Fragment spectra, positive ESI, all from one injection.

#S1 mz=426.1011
[85.029,0.061] "C4H5O2+" | [111.005,0.044] "C3H4NaO3+" | [161.021,0.034] | [176.032,1.000] "C7H7NNaO3+" | [177.035,0.080] | [185.042,0.292] "C6H10NaO5+" | [338.085,0.231] "C13H17NNaO8+ (C3H4O3 lost)" | [339.088,0.046] | [426.101,0.710] "C16H21NNaO11+ precursor"
-> C16H21NNaO11+; most likely C16H21NO11 as [M+Na]+. No structure assigned. Confidence 0.82. Eluted at 2.5 min.

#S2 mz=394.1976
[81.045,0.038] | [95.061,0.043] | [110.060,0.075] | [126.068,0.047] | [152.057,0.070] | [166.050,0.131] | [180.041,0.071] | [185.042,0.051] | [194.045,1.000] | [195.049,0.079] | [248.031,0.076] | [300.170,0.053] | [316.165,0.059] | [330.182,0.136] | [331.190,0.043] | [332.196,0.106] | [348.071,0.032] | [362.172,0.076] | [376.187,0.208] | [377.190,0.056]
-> Neutral losses: H2O to 376.187, CH2O2 + H2O to 330.182. Candidate ion formulas, none certain: C19H28N3O6+, score 0.64. Top candidate: [M+H]+ of C19H27N3O6. Assuming C19H28N3O6+: fragment formulas: 376.187 C19H26N3O5+, 362.172 C18H24N3O5+, 332.196 C18H26N3O3+, 330.182 C18H24N3O3+, 316.165 C17H22N3O3+, 300.170 C17H22N3O2+, 194.045 C9H8NO4+, 180.041 C7H6N3O3+, 166.050 C8H8NO3+, 110.060 C6H8NO+, 95.061 C5H7N2+. Eluted at 2.6 min.

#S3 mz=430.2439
[81.070,0.081] "C6H9+" | [84.081,0.068] "C5H10N+ tetrahydropyridinium (piperidine type)" | [99.044,0.067] "C5H7O2+" | [102.091,0.079] "C5H12NO+" | [115.039,0.121] "C5H7O3+ from *C(=O)CCC(=O)OC" | [123.117,0.242] "C9H15+" | [159.065,0.287] "C7H11O4+ from *CCOC(=O)CCC(=O)OC" | [176.092,0.042] "C7H14NO4+" | [216.123,1.000] "C10H18NO4+" | [217.127,0.124] | [242.139,0.042] "C12H20NO4+" | [430.244,0.282] "C21H36NO8+ precursor"
-> Likely COC(=O)CCC(=O)OCCN1C(C)(C)CC(OC(=O)CCC(=O)OC)CC1(C)C (C21H35NO8, [M+H]+). Likely class: Carboxylic acids and derivatives. Confidence 0.78. Eluted at 2.6 min.
Structure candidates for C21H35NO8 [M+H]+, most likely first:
COC(=O)CCC(=O)OCCN1C(C)(C)CC(OC(=O)CCC(=O)OC)CC1(C)C: 0.78
other: 0.22

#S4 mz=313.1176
[93.070,0.068] "C7H9+" | [121.065,1.000] "C8H9O+" | [122.068,0.098] | [148.076,0.056] "C9H10NO+" | [166.050,0.047] "C8H8NO3+" | [193.061,0.313] "C9H9N2O3+" | [194.064,0.036] | [285.123,0.040] "C16H17N2O3+ (CO lost)" | [291.993,0.035] | [313.118,0.339] "C17H17N2O4+ precursor"
-> C17H17N2O4+; most likely C17H16N2O4 as [M+H]+. No structure assigned. A better scan would help confirm this. Confidence 0.79. Eluted at 2.6 min.
Structure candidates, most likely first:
O=C1COc2cc(C(=O)NC3CCCc4occc43)ccc2N1 as [M+H]+: 0.09
Miraxanthin-III, O=C(O)C1=CC(=CC=NCCc2ccc(O)cc2)CC(C(=O)O)N1 as [M+H-H2O]+: 0.04
O=C(C=Cc1ccc([N+](=O)[O-])cc1)NCCc1ccc(O)cc1 as [M+H]+: 0.03
other: 0.84

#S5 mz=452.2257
[84.081,0.627] "C5H10N+" | [85.084,0.042] | [110.096,0.048] "C7H12N+" | [115.039,0.033] | [123.117,0.199] "C9H15+" | [166.159,0.345] "C11H20N+" | [167.162,0.042] | [298.201,1.000] | [299.204,0.205] | [452.226,0.202] "C21H35NNaO8+ precursor"
-> Tentatively COC(=O)CCC(=O)OCCN1C(C)(C)CC(OC(=O)CCC(=O)OC)CC1(C)C (C21H35NO8, [M+Na]+). Confidence 0.52. Eluted at 2.6 min.
Structure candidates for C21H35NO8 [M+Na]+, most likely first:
COC(=O)CCC(=O)OCCN1C(C)(C)CC(OC(=O)CCC(=O)OC)CC1(C)C: 0.52
other: 0.48

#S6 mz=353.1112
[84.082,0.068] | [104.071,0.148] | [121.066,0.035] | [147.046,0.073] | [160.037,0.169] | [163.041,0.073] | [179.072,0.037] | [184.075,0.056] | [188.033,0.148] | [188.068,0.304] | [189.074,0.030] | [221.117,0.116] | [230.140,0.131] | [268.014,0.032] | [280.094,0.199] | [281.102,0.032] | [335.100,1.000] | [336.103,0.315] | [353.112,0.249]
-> Neutral losses: H2O to 335.100. Fragments with one fitting formula: 104.071 C4H10NO2+, 84.082 C5H10N+. Eluted at 2.6 min.

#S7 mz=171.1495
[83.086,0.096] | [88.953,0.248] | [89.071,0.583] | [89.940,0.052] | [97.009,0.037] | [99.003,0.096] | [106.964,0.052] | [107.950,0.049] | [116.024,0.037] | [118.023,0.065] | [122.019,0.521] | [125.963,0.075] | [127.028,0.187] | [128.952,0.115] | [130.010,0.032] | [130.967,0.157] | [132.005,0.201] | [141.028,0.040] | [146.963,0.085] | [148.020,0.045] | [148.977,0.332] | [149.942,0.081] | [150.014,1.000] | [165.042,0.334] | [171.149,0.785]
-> Tentative composition C9H19N2O+. The call may need more than this one scan. Some main peaks are unassigned, so the spectrum may be mixed. Eluted at 2.6 min.

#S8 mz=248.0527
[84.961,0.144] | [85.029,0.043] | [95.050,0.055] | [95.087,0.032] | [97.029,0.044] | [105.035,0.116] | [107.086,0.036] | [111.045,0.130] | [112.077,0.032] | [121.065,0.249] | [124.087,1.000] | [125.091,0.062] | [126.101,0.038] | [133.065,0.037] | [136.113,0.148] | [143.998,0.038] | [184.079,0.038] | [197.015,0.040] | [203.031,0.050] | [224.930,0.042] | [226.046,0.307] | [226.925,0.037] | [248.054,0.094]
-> Ion formula C10H11NNaO5+; adduct and structure open. Another ion of the same compound would help confirm this. Some main peaks are unassigned, so the spectrum may be mixed. Eluted at 2.6 min.

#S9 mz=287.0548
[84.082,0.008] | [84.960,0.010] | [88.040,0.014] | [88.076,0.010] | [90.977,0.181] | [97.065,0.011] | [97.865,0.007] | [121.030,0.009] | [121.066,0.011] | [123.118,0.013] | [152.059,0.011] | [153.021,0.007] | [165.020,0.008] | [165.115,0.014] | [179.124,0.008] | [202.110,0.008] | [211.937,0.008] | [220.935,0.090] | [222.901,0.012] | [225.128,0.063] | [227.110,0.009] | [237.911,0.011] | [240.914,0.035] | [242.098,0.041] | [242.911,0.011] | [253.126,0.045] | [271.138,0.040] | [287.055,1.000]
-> Tentative composition C15H11O6+. A better scan would help confirm this. Eluted at 2.7 min.

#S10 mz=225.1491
[81.071,0.112] "C6H9+" | [83.086,0.103] "C6H11+" | [84.960,0.642] | [90.977,0.214] | [95.086,0.135] "C7H11+" | [97.065,0.369] "C6H9O+" | [99.044,0.855] "C5H7O2+" | [102.971,0.106] | [105.070,0.201] "C8H9+" | [107.086,0.414] "C8H11+" | [109.065,0.306] "C7H9O+" | [121.101,0.265] "C9H13+" | [123.081,0.221] "C8H11O+" | [123.117,0.258] "C9H15+" | [125.098,0.117] | [143.997,0.341] | [147.117,0.147] "C11H15+ (C2H6O3 lost)" | [149.096,0.223] "C10H13O+ (C3H8O2 lost)" | [161.970,0.131] | [162.007,1.000] | [165.128,0.242] "C11H17O+ (C2H4O2 lost)" | [166.050,0.230] | [167.107,0.358] "C10H15O2+ (C3H6O lost)" | [183.138,0.550] "C11H19O2+ (C2H2O lost)" | [184.144,0.108] | [189.130,0.105] | [207.138,0.284] "C13H19O2+ (H2O lost)" | [225.152,0.243]
-> C13H21O3+; most likely C13H20O3 as [M+H]+. No structure assigned. Confidence 0.93. Eluted at 2.7 min.

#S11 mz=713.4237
[81.070,0.094] "C6H9+" | [84.081,0.303] "C5H10N+" | [99.044,0.057] "C5H7O2+" | [102.091,0.090] "C5H12NO+" | [115.039,0.101] "C5H7O3+" | [123.117,0.278] "C9H15+" | [159.065,0.289] "C7H11O4+" | [166.159,0.100] "C11H20N+" | [202.110,0.075] | [216.123,1.000] "C10H18NO4+" | [217.127,0.116] | [242.139,0.062] "C12H20NO4+" | [285.180,0.067] "C14H25N2O4+" | [298.201,0.342] "C16H28NO4+" | [299.203,0.064] | [499.303,0.117] "C25H43N2O8+" | [713.423,0.356] "C36H61N2O12+ precursor"
-> Tentative composition C36H61N2O12+. Confidence 0.67. Eluted at 2.7 min.

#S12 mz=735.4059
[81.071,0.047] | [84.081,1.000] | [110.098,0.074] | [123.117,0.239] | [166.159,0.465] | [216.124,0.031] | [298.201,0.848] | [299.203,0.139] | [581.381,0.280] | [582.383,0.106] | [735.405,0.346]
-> Fragments with one fitting formula: 166.159 C11H20N+, 123.117 C9H15+, 84.081 C5H10N+. Eluted at 2.7 min.

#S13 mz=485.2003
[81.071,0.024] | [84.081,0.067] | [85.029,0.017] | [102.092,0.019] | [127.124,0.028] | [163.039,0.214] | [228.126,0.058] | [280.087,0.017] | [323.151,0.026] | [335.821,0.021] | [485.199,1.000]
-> Fragments with one fitting formula: 102.092 C5H12NO+, 85.029 C4H5O2+, 84.081 C5H10N+, 81.071 C6H9+. Eluted at 2.7 min.

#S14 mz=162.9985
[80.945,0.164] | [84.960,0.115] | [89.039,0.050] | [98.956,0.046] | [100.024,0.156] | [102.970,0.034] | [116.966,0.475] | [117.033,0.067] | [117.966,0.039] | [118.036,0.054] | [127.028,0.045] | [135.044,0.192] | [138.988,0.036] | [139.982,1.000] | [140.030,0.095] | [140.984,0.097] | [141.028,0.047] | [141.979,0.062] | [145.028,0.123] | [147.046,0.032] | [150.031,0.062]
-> Likely inorganic or metal-containing ion. Confidence 0.80. Eluted at 2.7 min.

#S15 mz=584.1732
[110.060,0.077] "C6H8NO+" | [122.060,0.030] | [127.039,0.039] | [138.055,0.308] "C7H8NO2+" | [166.050,1.000] "C8H8NO3+" | [167.053,0.095] | [194.045,0.229] "C9H8NO4+"
-> Tentative composition C24H30N3O14+. Confidence 0.50. Eluted at 2.7 min.

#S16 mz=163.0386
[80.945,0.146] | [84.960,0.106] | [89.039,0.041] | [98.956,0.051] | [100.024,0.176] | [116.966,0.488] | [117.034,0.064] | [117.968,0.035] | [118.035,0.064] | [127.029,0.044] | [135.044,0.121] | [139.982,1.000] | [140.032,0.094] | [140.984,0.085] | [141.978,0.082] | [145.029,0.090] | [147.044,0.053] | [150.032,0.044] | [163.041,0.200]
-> Tentative composition C9H7O3+. Some main peaks are unassigned, so the spectrum may be mixed. Eluted at 2.7 min.

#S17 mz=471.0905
[130.051,0.013] | [185.045,0.105] "C8H9O5+" | [217.135,0.010] | [229.158,0.038] | [308.029,0.117] "C15H9NaO6+•" | [309.036,0.242] "C15H10NaO6+" | [310.040,0.052] | [471.090,1.000] "C21H20NaO11+ precursor"
-> Likely Kaempferol-3-O-glucoside, O=c1c(OC2OC(CO)C(O)C(O)C2O)c(-c2ccc(O)cc2)oc2cc(O)cc(O)c12 or a close isomer (C21H20O11, [M+Na]+). Likely class: Flavonoids. Confidence 0.81. Eluted at 2.7 min.
Structure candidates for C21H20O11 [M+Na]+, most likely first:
Kaempferol-3-O-glucoside, O=c1c(OC2OC(CO)C(O)C(O)C2O)c(-c2ccc(O)cc2)oc2cc(O)cc(O)c12: 0.81
kaempferol 3-O-glucofuranoside, O=c1c(OC2OC(C(O)CO)C(O)C2O)c(-c2ccc(O)cc2)oc2cc(O)cc(O)c12: 0.04
other: 0.15

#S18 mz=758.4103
[120.082,0.032] | [171.116,0.070] | [183.116,0.063] "C14H15+" | [199.108,0.395] "C9H15N2O3+" | [216.126,0.054] | [217.134,0.423] "C13H17N2O+" | [227.082,0.038] | [227.103,0.675] "C10H15N2O4+" | [228.110,0.080] "C8H14N5O3+" | [229.118,0.179] | [245.131,0.150] | [246.135,0.030] | [247.133,0.066] "C15H19O3+" | [268.170,0.060] "C18H22NO+" | [326.176,0.060] "C20H24NO3+" | [344.182,1.000] | [345.185,0.199] | [588.304,0.298] | [589.319,0.101]
-> C37H56N7O10+; most likely C37H55N7O10 as [M+H]+. No structure assigned. Confidence 0.85. Eluted at 2.8 min.
Structure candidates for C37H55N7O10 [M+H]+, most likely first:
CC(NC(=O)C(N)C(C)C)C(=O)N1CCCC1C(=O)NC(Cc1ccccc1)C(=O)N1CCCC1C(=O)NC(CCC(=O)O)C(=O)NC(C(=O)O)C(C)C (in silico): 0.22
other: 0.78

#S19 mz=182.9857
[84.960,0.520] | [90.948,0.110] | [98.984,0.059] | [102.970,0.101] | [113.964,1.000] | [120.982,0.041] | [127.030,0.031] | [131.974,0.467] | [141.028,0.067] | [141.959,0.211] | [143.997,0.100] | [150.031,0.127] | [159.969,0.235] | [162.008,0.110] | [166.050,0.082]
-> Likely inorganic or metal-containing ion. Confidence 0.80. Eluted at 2.8 min.

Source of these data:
Organism: Zea mays
MS platform: Q-Exactive
Preparation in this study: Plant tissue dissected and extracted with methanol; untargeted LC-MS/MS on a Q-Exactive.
Sample: material: corn plant tissue; extract: methanol; treatment: untreated control
Study: Corn-Bacillus Interaction V
MassIVE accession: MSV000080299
